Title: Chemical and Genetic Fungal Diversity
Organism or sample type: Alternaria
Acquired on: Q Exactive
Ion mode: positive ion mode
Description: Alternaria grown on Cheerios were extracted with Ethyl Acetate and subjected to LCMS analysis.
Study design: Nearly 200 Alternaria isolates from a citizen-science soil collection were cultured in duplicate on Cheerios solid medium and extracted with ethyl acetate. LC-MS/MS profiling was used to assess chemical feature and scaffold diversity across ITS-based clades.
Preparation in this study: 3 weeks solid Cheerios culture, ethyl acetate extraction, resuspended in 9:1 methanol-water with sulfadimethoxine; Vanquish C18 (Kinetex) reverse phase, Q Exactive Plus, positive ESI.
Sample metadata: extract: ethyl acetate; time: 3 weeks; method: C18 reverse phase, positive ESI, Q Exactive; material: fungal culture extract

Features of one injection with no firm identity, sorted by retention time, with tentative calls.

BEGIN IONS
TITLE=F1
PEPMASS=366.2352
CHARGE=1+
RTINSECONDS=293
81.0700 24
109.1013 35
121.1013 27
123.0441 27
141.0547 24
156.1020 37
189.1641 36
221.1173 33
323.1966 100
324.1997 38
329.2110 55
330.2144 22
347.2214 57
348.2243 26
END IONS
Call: Likely formula C21H32O5 ([M+H]+, ion C21H33O5+). The selected precursor is its M+1 isotope peak. Estimated probability 0.83.

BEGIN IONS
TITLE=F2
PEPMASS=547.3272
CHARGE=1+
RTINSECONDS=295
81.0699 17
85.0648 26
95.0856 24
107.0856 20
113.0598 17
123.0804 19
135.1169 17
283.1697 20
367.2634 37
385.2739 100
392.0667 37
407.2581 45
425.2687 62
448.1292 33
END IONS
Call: Likely formula C31H46O8 ([M+H]+, ion C31H47O8+). This scan alone may not settle the call. Estimated probability 0.79.
Annotated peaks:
- m/z 425.2687 C27H37O4+
- m/z 385.2739 C25H37O3+
- m/z 367.2634 C25H35O2+
- m/z 283.1697 C19H23O2+
- m/z 135.1169 C10H15+
- m/z 123.0804 C8H11O+
- m/z 113.0598 C6H9O2+
- m/z 107.0856 C8H11+
- m/z 95.0856 C7H11+
- m/z 85.0648 C5H9O+
- m/z 81.0699 C6H9+

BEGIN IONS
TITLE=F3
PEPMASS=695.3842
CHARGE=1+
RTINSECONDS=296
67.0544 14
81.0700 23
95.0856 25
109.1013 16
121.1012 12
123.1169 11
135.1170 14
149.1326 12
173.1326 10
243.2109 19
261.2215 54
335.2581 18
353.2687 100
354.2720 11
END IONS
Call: Best ion formula, uncertain: C33H59O15+. Estimated probability 0.55.
Annotated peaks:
- m/z 353.2687 C21H37O4+
- m/z 335.2581 C21H35O3+
- m/z 261.2215 C18H29O+
- m/z 243.2109 C18H27+
- m/z 173.1326 C13H17+
- m/z 149.1326 C11H17+
- m/z 135.1170 C10H15+
- m/z 123.1169 C9H15+
- m/z 109.1013 C8H13+
- m/z 95.0856 C7H11+
- m/z 81.0700 C6H9+
- m/z 67.0544 C5H7+

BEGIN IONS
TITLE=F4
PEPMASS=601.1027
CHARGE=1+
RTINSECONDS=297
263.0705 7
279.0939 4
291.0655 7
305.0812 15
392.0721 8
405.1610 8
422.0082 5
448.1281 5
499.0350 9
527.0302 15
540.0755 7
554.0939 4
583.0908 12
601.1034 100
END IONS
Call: Formula candidates: C29H21N4O9S+ 0.33; C30H27Cl2O9+ 0.09.

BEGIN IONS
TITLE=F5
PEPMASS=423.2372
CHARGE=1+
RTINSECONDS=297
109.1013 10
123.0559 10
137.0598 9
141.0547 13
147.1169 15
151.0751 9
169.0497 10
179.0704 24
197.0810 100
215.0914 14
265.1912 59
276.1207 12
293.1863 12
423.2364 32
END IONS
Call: Best ion formula, uncertain: C23H35O7+. This ion alone may not settle the call. Estimated probability 0.67.
Annotated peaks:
- m/z 423.2364 precursor
- m/z 215.0914 C10H15O5+
- m/z 197.0810 C10H13O4+
- m/z 179.0704 C10H11O3+
- m/z 169.0497 C8H9O4+
- m/z 151.0751 C9H11O2+
- m/z 147.1169 C11H15+
- m/z 141.0547 C7H9O3+
- m/z 137.0598 C8H9O2+
- m/z 109.1013 C8H13+

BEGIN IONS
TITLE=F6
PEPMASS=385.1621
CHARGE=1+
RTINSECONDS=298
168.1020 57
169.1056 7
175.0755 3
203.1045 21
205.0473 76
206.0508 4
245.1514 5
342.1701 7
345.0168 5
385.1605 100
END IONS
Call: Likely formula C20H26O6 ([M+Na]+, ion C20H26NaO6+). Estimated probability 0.89.
Annotated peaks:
- m/z 385.1605 precursor
- m/z 245.1514 C14H22NaO2+
- m/z 205.0473 C9H10NaO4+
- m/z 203.1045 C11H16NaO2+
- m/z 175.0755 C11H11O2+

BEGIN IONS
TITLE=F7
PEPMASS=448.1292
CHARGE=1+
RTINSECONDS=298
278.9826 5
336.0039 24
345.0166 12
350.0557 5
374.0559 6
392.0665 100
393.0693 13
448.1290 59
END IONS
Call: Reads as metal adduct ion. Estimated probability 0.50.

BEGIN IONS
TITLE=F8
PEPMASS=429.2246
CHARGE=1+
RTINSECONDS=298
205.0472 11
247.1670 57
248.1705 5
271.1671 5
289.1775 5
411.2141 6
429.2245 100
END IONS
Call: Likely formula C23H34O6 ([M+Na]+, ion C23H34NaO6+). Estimated probability 0.71.
Annotated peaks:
- m/z 429.2245 precursor
- m/z 411.2141 C23H32NaO5+
- m/z 289.1775 C16H26NaO3+
- m/z 271.1671 C16H24NaO2+
- m/z 247.1670 C14H24NaO2+
- m/z 205.0472 C9H10NaO4+

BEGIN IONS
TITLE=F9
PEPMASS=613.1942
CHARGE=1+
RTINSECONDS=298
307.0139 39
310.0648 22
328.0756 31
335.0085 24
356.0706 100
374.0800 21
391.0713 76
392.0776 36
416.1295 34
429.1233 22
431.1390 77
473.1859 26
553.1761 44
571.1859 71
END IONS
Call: Formula candidates: C35H30N2NaO7+ 0.12.

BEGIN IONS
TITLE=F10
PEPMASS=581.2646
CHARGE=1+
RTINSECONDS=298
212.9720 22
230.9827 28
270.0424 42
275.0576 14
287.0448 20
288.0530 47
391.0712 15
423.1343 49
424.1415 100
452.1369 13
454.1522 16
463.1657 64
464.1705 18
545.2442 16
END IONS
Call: Mass differences fit 2 H2O to 545.2442.

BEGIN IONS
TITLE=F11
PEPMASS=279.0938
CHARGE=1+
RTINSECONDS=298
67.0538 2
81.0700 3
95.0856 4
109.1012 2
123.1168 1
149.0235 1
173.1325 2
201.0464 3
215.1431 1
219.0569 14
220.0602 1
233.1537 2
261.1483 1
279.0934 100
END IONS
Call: Best ion formula, uncertain: C18H16OP+. This scan alone may not settle the call.

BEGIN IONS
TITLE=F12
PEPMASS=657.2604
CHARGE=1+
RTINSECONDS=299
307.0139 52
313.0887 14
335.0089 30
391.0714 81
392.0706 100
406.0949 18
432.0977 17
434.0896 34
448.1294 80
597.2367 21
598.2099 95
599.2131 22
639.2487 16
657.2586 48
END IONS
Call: Mass differences fit H2O to 639.2487.

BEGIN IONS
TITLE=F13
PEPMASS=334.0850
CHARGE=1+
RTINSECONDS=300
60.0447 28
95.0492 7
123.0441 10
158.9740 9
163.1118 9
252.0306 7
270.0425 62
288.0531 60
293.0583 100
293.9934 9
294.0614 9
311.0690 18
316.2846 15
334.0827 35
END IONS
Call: Fragments with one fitting formula: 163.1118 C11H15O+, 123.0441 C7H7O2+, 95.0492 C6H7O+, 60.0447 C2H6NO+.

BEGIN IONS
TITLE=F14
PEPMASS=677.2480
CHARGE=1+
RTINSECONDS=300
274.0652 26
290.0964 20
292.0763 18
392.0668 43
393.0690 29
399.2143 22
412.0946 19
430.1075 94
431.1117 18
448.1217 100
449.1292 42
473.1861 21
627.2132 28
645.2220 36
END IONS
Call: Mass differences fit CH4O to 645.2220.

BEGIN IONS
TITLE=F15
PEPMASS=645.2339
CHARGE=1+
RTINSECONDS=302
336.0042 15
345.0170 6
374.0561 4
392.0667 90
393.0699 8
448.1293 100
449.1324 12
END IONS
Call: Best ion formula, uncertain: C33H39O13+. The selected precursor is its M+2 isotope peak.
